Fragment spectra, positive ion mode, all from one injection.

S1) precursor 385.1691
**strong (>25%)** 85.029 [C4H5O2+]; 97.029 [C5H5O2+]; 115.039 [C5H7O3+]; 127.039 [C6H7O3+]; 133.050 [C5H9O4+]; 145.050 [C6H9O4+]; 194.081; 212.092
**medium (5-25%)** 79.927; 96.044; 128.991; 152.070; 163.061 [C6H11O5+]; 166.086; 169.086 [C9H13O3+]; 182.081; 205.143 [C10H21O4+]; 253.076; 272.092; 300.086; 349.141
**weak (<5%)** 102.119
Ion formula probably C15H29O11+. This scan alone may not settle the call. RT 33 s.

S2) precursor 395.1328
**strong (>25%)** 395.132 [C17H24NaO9+ (precursor)]
**medium (5-25%)** 232.071 [C11H13NaO4+•]; 233.079 [C11H14NaO4+]; 377.213
**weak (<5%)** 151.951; 185.042 [C6H10NaO5+]; 188.236; 336.394
[M+Na]+ of C17H24O9; probably Syringin, COc1cc(C=CCO)cc(OC)c1OC1OC(CO)C(O)C(O)C1O or a near isomer. RT 104 s.
Possible structures for C17H24O9 [M+Na]+ (probability): Syringin, COc1cc(C=CCO)cc(OC)c1OC1OC(CO)C(O)C(O)C1O: 0.87 | not listed: 0.13

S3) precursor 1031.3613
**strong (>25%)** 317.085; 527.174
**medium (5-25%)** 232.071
Composition C44H64NaO26+; not identified further. Another ion of the same compound would help confirm this. Some main peaks are unassigned, so the spectrum may be mixed. RT 108 s.

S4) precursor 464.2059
**strong (>25%)** 186.076 [C8H12NO4+]; 297.108 [C13H17N2O6+]
**medium (5-25%)** 85.029 [C4H5O2+]; 91.054 [C7H7+]; 97.029 [C5H5O2+]; 115.039 [C5H7O3+]; 127.039 [C6H7O3+]; 133.050 [C5H9O4+]; 134.081 [C5H12NO3+]; 145.050 [C6H9O4+]; 192.102 [C11H14NO2+]; 220.097 [C12H14NO3+]; 228.087 [C10H14NO5+]; 259.081 [C11H15O7+]; 288.087 [C7H18N3O7S+]; 298.117; 305.113; 447.179 [C19H31N2O8S+ loss of NH3]; 464.202 [C19H34N3O8S+ (precursor)]
**weak (<5%)** 144.066; 160.097; 245.114; 295.104; 306.097
Ion formula probably C19H34N3O8S+. Another ion of the same compound would help confirm this. RT 110 s.

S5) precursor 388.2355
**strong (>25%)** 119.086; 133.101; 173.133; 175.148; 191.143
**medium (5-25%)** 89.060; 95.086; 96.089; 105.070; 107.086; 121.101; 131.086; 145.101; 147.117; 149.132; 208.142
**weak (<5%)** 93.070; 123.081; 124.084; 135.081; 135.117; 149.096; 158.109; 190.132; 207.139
Low-mass fragments fit 173.133 C13H17+, 149.132 C11H17+, 147.117 C11H15+, 145.101 C11H13+, 133.101 C10H13+, 131.086 C10H11+, 121.101 C9H13+, 119.086 C9H11+, 107.086 C8H11+, 105.070 C8H9+, 95.086 C7H11+, 89.060 C4H9O2+. RT 115 s.

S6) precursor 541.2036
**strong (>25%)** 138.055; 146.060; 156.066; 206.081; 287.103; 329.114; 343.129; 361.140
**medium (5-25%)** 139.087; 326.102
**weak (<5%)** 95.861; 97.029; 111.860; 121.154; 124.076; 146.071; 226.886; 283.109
Precursor loses C6H12O6 to 361.140. Low-mass fragments fit 156.066 C7H10NO3+, 139.087 C7H11N2O+, 138.055 C7H8NO2+. Ranked ion formulas (unconfirmed): C24H33N2O12+ 0.41. RT 118 s.

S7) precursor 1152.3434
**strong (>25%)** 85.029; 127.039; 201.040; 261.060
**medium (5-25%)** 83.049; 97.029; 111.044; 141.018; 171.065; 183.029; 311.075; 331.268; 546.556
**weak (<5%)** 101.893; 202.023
Low-mass fragments fit 141.018 C6H5O4+, 127.039 C6H7O3+, 111.044 C6H7O2+, 97.029 C5H5O2+, 85.029 C4H5O2+, 83.049 C5H7O+. RT 121 s.

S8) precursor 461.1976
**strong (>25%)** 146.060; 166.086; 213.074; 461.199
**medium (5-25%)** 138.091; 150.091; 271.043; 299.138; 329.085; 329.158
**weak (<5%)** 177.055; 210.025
Low-mass fragments fit 150.091 C9H12NO+. RT 122 s.

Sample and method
Organism or sample type: Cucumis melo
Mass spectrometer: Q Exactive
Study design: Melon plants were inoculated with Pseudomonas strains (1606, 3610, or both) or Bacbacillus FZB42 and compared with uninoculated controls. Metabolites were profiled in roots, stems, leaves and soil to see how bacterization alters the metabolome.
Treatment: Pseudomonas 1606
Material: leaf 5
Title: bacterized plants
